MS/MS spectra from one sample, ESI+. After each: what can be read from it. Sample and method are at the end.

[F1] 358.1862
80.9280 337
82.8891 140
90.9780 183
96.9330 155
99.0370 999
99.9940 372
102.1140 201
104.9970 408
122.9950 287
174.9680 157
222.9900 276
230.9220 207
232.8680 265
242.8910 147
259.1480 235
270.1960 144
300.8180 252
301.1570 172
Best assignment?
Composition C17H28NO7+; not identified further. A better scan would help confirm this. Some main peaks are unassigned, so the spectrum may be mixed. Retention time: 8.0 min.

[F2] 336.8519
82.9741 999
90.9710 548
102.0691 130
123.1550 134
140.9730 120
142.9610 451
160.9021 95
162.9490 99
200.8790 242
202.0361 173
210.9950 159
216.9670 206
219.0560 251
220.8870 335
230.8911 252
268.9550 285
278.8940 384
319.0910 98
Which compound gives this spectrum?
Reads as inorganic or metal-containing ion. Retention time: 8.0 min.

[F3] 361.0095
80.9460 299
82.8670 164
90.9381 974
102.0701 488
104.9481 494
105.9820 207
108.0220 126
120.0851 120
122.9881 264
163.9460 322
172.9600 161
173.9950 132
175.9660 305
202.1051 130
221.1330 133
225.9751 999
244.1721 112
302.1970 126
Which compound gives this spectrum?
Reads as inorganic or metal-containing ion. A better scan would help confirm this. Retention time: 8.0 min.

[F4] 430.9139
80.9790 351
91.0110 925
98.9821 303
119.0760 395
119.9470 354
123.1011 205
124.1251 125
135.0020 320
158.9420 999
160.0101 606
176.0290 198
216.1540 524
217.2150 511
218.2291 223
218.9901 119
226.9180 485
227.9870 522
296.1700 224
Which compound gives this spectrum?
Probably not a sample metabolite as such: salt cluster ion, C6H6O12Na7+. A better scan would help confirm this. Retention time: 8.0 min.

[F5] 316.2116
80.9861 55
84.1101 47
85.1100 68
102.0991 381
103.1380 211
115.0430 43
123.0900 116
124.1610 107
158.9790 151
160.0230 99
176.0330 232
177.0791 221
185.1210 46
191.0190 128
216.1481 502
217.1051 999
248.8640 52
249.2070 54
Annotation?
Composition C16H30NO5+; not identified further. A better scan would help confirm this. Some main peaks are unassigned, so the spectrum may be mixed. Retention time: 8.0 min.

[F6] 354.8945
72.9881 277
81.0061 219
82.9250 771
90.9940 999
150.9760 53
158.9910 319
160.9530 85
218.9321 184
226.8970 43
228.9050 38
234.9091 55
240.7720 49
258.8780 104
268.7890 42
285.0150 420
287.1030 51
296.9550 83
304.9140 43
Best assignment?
Reads as inorganic or metal-containing ion. A better scan would help confirm this. Retention time: 8.0 min.

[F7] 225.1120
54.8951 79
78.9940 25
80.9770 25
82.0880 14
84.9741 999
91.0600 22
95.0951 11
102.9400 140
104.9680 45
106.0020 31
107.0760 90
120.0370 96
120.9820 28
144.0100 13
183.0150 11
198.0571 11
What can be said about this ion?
Composition C12H17O4+; not identified further. A better scan would help confirm this. Some main peaks are unassigned, so the spectrum may be mixed. Retention time: 8.0 min.

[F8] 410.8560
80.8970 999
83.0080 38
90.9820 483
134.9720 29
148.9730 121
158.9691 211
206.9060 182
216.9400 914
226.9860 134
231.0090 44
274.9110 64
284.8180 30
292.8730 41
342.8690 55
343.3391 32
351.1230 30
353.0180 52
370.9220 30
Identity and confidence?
Reads as inorganic or metal-containing ion. Retention time: 8.0 min.

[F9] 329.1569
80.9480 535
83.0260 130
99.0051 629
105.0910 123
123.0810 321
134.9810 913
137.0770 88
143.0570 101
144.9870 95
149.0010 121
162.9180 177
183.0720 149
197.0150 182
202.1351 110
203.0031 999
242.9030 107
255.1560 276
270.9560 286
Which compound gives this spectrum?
Mass differences fit C2H2O3 to 255.1560. Retention time: 8.0 min.

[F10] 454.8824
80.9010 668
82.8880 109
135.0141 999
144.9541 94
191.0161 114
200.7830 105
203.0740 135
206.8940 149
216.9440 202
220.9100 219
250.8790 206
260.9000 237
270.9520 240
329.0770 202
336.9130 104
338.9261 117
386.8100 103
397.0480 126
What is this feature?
Reads as inorganic or metal-containing ion. Retention time: 8.0 min.

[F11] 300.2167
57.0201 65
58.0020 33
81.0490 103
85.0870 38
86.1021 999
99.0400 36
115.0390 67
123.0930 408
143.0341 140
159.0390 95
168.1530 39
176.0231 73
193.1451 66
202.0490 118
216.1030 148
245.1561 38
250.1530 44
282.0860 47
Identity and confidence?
Ion formula probably C16H30NO4+. A better scan would help confirm this. Some main peaks are unassigned, so the spectrum may be mixed. Retention time: 8.0 min.

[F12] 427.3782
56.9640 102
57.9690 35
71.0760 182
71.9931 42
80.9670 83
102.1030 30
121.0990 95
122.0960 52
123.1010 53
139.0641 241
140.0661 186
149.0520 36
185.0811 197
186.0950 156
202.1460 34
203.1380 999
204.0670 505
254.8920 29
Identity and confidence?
Composition C26H51O4+; not identified further. A better scan would help confirm this. Some main peaks are unassigned, so the spectrum may be mixed. Retention time: 8.0 min.

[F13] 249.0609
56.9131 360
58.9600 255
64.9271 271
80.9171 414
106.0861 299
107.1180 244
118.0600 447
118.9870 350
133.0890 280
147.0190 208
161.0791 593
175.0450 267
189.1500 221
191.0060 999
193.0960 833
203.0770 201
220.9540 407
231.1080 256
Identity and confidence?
No confident match or formula. Retention time: 8.0 min.

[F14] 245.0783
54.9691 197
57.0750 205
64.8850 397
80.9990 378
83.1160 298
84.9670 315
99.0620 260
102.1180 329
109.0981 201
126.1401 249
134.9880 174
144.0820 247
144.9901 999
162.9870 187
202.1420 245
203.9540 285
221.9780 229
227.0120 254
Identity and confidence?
Ion formula probably C12H14NaO4+. Retention time: 8.0 min.

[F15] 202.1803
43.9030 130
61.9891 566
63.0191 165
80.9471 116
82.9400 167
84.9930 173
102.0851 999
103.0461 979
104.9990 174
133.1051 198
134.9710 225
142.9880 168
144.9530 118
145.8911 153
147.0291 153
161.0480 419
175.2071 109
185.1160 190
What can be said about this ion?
Ion formula probably C11H24NO2+. Some main peaks are unassigned, so the spectrum may be mixed. Retention time: 8.0 min.

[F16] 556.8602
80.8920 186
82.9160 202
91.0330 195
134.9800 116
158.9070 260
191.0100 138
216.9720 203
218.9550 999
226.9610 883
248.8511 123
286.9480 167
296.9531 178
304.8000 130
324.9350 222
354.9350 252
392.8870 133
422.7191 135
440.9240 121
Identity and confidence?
Reads as inorganic or metal-containing ion. Retention time: 8.0 min.

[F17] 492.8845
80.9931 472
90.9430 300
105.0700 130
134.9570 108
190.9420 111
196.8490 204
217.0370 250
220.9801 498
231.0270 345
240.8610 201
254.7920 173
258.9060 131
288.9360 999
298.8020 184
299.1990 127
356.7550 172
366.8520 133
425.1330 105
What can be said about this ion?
No confident match or formula. Retention time: 8.0 min.

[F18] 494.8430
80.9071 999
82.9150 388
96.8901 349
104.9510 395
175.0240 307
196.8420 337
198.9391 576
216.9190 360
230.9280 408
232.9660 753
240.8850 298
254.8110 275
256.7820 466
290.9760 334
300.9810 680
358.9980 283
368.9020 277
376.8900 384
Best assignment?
Reads as inorganic or metal-containing ion. Retention time: 8.0 min.

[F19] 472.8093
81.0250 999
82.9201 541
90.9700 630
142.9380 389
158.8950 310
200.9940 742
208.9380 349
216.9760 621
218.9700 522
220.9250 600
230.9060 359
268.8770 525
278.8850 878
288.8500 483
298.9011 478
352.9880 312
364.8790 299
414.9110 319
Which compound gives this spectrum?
Reads as inorganic or metal-containing ion. Retention time: 8.0 min.

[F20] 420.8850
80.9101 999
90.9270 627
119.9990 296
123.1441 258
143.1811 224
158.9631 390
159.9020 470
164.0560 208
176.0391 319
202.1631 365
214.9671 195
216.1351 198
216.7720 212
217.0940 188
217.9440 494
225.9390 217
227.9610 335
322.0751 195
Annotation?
Reads as inorganic or metal-containing ion. A better scan would help confirm this. Retention time: 8.0 min.

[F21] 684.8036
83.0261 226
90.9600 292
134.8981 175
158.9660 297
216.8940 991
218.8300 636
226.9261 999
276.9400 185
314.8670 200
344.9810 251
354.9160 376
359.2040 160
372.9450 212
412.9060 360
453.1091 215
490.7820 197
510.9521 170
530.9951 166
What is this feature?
Reads as inorganic or metal-containing ion. Retention time: 8.0 min.

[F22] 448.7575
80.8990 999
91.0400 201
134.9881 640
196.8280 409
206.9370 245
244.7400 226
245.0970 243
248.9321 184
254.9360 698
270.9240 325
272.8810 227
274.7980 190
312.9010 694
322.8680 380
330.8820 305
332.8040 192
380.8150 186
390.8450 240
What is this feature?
Reads as inorganic or metal-containing ion. Retention time: 8.0 min.

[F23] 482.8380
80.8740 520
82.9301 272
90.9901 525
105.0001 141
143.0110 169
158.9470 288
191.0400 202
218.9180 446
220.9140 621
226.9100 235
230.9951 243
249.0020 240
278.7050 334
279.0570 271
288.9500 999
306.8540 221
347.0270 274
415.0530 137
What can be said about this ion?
Reads as inorganic or metal-containing ion. Retention time: 8.0 min.

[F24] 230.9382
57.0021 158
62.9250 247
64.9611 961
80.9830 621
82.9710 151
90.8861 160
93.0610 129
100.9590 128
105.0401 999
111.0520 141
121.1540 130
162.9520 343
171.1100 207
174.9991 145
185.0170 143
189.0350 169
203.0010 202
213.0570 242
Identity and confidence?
Unassigned. Retention time: 8.1 min.

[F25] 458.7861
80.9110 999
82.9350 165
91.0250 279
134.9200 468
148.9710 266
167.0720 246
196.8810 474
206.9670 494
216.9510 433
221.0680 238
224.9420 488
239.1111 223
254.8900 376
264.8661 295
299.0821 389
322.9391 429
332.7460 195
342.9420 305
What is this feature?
Reads as inorganic or metal-containing ion. Retention time: 8.1 min.

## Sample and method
Organism or sample type: Homo sapiens
Mass spectrometer: Orbitrap Eclipse
Method: MS/MS in quadrupole linear ion trap
Material: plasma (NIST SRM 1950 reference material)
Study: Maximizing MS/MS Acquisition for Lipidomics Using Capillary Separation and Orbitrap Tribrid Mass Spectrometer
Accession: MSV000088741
